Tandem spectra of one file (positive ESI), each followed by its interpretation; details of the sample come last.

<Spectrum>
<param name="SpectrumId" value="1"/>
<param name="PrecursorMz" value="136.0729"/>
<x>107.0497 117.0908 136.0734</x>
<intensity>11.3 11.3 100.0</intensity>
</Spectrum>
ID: Best ion formula, uncertain: C6H11NNaO+. A better scan would help confirm this. It comes off at 84 s.

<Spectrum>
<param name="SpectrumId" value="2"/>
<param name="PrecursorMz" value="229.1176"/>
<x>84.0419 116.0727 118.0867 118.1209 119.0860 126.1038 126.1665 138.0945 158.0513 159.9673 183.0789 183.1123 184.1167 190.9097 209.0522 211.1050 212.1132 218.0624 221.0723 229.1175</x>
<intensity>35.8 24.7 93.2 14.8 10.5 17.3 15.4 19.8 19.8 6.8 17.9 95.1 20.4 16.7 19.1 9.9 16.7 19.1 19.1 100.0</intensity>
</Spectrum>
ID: Tentatively Pyroglutamylvaline, CC(C)C(NC(=O)C1CCC(=O)N1)C(=O)O or a related isomer (C10H16N2O4, [M+H]+). It comes off at 85 s.

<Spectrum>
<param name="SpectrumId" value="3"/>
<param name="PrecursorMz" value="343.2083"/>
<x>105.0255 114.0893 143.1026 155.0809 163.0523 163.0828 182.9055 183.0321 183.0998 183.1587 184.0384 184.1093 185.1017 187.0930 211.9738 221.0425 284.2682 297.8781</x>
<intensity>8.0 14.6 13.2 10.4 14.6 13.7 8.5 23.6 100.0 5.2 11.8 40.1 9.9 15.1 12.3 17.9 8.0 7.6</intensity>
<label>"" "" "" "" "" "" "" "" "" "" "" "" "" "C7H16NaO4+" "" "" "" ""</label>
</Spectrum>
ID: Best ion formula, uncertain: C16H32NaO6+. A better scan would help confirm this. It comes off at 87 s.

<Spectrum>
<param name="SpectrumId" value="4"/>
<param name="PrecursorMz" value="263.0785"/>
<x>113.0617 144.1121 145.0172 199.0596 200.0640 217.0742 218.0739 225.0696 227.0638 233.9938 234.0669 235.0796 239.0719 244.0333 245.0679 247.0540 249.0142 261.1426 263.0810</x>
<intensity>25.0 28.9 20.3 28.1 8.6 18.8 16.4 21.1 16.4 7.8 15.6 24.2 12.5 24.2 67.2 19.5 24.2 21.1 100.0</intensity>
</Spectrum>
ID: Losses from the precursor: H2O to 245.0679, CH2O2 to 217.0742. It comes off at 87 s.

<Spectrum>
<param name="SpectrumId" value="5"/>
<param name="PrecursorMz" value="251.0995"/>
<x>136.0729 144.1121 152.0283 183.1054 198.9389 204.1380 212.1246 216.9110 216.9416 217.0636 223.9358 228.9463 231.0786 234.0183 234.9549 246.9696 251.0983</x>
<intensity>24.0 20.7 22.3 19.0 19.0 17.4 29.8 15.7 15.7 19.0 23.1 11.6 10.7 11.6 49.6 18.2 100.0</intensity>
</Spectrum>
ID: Best ion formula, uncertain: C10H16N2NaO4+. This ion alone may not settle the call. Much of the strong signal is not assigned to this ion. It comes off at 88 s.

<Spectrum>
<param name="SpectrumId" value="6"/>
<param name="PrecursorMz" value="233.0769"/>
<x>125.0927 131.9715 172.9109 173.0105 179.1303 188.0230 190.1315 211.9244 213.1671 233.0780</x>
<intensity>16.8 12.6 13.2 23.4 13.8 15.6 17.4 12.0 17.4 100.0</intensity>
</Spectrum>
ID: Best ion formula, uncertain: C11H14NaO4+. A better scan would help confirm this. It comes off at 92 s.

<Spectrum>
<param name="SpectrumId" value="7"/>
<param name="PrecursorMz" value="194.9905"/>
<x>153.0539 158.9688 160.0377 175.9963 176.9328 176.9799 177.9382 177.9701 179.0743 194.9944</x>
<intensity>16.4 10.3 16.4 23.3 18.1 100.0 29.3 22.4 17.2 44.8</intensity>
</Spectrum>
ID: Reads as inorganic or metal-containing ion. A better scan would help confirm this. It comes off at 96 s.

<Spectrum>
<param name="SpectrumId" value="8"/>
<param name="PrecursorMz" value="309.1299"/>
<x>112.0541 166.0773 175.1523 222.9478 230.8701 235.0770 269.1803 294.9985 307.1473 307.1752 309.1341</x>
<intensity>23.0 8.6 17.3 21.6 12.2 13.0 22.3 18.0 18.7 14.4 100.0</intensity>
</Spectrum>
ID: Best ion formula, uncertain: C14H22NaO6+. This ion alone may not settle the call. Much of the strong signal is not assigned to this ion. It comes off at 96 s.

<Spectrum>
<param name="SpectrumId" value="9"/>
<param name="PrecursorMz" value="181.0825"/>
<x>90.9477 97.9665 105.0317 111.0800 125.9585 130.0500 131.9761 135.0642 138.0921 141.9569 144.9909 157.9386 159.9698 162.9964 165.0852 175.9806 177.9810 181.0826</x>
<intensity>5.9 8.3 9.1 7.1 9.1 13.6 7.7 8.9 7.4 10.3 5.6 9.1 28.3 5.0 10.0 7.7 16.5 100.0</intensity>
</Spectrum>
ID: Reads as inorganic or metal-containing ion. A better scan would help confirm this. It comes off at 99 s.

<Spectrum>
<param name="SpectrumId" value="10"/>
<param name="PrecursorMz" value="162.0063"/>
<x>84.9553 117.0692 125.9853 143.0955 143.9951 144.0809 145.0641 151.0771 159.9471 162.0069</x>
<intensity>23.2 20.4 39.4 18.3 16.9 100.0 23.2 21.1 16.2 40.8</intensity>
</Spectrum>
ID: Losses from the precursor: H2O to 143.9951, 2 H2O to 125.9853. It comes off at 100 s.

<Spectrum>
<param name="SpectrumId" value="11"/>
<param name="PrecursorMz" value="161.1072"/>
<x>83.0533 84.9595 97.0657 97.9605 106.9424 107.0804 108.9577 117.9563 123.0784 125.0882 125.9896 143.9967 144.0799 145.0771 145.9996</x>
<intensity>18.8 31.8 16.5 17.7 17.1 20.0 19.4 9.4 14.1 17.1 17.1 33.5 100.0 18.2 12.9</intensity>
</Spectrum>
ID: Likely formula C10H12N2 ([M+H]+, ion C10H13N2+). Much of the strong signal is not assigned to this ion. It comes off at 101 s.

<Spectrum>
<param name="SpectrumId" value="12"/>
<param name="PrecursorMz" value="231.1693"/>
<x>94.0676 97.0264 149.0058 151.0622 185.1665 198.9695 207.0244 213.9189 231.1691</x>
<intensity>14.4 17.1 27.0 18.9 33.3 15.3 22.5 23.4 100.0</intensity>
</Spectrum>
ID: Best ion formula, uncertain: C11H23N2O3+. A better scan would help confirm this. It comes off at 102 s.

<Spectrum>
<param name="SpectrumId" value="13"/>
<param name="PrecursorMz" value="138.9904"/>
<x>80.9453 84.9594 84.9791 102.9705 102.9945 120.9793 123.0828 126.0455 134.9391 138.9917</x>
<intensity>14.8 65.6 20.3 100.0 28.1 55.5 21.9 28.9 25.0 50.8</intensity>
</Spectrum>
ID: Likely calcium adduct ion: CaCH7O5+. It comes off at 104 s.

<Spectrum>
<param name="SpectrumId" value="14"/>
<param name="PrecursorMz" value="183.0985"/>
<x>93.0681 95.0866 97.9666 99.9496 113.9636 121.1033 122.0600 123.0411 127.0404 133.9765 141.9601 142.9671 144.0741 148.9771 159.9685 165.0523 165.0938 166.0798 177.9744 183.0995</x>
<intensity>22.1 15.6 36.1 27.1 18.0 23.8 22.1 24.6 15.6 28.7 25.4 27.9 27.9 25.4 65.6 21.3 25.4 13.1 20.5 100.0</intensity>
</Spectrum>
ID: Best ion formula, uncertain: C6H11N6O+. A better scan would help confirm this. Much of the strong signal is not assigned to this ion. It comes off at 115 s.

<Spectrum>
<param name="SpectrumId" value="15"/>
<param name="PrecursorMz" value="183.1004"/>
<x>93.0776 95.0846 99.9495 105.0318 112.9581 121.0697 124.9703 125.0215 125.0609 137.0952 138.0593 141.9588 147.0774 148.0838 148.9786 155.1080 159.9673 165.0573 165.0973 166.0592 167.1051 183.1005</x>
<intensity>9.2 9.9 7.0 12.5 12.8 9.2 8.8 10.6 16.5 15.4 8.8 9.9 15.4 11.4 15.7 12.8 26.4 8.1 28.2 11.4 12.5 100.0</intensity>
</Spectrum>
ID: Composition C10H15O3+; not identified further. A better scan would help confirm this. It comes off at 117 s.

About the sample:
Organism or sample type: Homo sapiens
Mass spectrometer: maXis
Sample: clinical group: healthy; method: reverse phase C18, positive ESI, Maxis Impact II; time: Week 5; material: skin swab, armpit
Project: Lululemon clothes study
MassIVE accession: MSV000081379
